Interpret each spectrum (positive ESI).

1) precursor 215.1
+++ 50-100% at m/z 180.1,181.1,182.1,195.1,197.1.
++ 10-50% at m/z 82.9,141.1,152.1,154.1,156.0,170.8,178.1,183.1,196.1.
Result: Tentatively Velnacrine, Nc1c2c(nc3ccccc13)CCCC2O or a related isomer (C13H14N2O, [M+H]+). RT 2.9 min.

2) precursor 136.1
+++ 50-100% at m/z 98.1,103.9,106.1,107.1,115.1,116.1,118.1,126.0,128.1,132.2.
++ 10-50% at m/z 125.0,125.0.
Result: Ion formula probably C8H10NO+. May be an in-source fragment. RT 3.3 min.

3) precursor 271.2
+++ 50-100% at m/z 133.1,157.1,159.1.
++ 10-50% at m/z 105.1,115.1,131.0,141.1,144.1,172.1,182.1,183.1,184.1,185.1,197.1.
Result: Ion formula probably C18H23O2+. RT 3.7 min.
Chance of each structure for C18H22O2 [M+H]+: 0.10 CC12CCC3c4ccc(O)cc4C=CC3C1CCC2O | 0.90 none of these

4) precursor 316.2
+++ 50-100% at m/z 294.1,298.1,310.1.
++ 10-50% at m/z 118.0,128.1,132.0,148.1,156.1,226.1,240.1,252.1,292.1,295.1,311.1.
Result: Composition C17H27NNaO3+; not identified further. Another ion of the same compound would help confirm this. RT 5.1 min.

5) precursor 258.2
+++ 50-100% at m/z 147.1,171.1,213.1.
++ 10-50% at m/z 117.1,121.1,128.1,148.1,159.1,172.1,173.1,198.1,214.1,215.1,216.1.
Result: Ion formula probably C17H24NO+. RT 3.8 min.

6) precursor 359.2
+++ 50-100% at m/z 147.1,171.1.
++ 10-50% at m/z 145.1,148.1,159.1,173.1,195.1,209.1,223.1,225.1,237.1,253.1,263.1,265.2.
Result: Ion formula probably C21H27O5+. This scan alone may not settle the call. RT 3.9 min.
Chance of each structure for C21H26O5 [M+H]+: 0.11 Delta(6)-prednisolone, CC12C=CC(=O)C=C1C=CC1C2C(O)CC2(C)C1CCC2(O)C(=O)CO | 0.10 CC12C=CC(=O)C=C1CCC1C2C(O)CC2(C)C1CC1OC12C(=O)CO | 0.79 none of these

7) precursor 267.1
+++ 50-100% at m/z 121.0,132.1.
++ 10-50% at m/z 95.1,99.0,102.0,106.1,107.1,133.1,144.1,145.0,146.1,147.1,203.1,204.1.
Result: [M+H]+ of C15H14N4O; best candidate, uncertain: Cn1ccc2cc(NC(=O)Nc3cccnc3)ccc21. RT 3.3 min.

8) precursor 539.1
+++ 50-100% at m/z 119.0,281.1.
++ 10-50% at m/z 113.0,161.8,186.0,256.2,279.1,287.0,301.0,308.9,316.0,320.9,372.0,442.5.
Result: [2M+Na]+ of C13H10N2O4; best candidate, uncertain: Thalidomide, O=C1N=C(O)CCC1N1C(=O)c2ccccc2C1=O. Another ion of the same compound would help confirm this. RT 3.6 min.

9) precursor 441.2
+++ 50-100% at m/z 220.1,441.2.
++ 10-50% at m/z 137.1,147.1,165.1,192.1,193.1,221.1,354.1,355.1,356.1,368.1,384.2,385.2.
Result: Likely Tiospirone, O=C1CC2(CCCC2)CC(=O)N1CCCCN1CCN(c2nsc3ccccc23)CC1 or a close isomer (C24H32N4O2S, [M+H]+). This scan alone may not settle the call. RT 4.2 min.
Chance of each structure for C24H32N4O2S [M+H]+: 0.41 Tiospirone, O=C1CC2(CCCC2)CC(=O)N1CCCCN1CCN(c2nsc3ccccc23)CC1 | 0.05 O=C1C2CCCCC2C(=O)N1CCCCCN1CCN(c2nsc3ccccc23)CC1 (in silico) | 0.54 none of these

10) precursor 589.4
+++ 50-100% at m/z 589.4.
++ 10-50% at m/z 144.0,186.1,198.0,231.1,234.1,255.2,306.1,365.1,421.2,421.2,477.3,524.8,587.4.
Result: Ion formula probably C33H57N4OS2+. This scan alone may not settle the call. RT 8.9 min.
Chance of each structure for C33H56N4OS2 [M+H]+: 0.26 CCCCCCCCSc1nc(Nc2cc(C(C)(C)C)c(O)c(C(C)(C)C)c2)nc(SCCCCCCCC)n1 | 0.74 none of these

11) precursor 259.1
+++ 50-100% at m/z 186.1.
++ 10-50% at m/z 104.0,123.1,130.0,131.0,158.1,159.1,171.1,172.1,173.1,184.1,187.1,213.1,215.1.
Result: [M+H]+ of C13H10N2O4; best candidate, uncertain: Thalidomide, O=C1N=C(O)CCC1N1C(=O)c2ccccc2C1=O. RT 3.5 min.

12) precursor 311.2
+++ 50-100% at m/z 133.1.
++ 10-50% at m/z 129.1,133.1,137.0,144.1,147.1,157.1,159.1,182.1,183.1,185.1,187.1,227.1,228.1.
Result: Ion formula probably C20H23O3+. RT 3.8 min.

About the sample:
Acquired on: maXis
Run details: run type: standard; extract: methanol; dose: 10 µM
Data set: NIH Pharmacologically Active Library
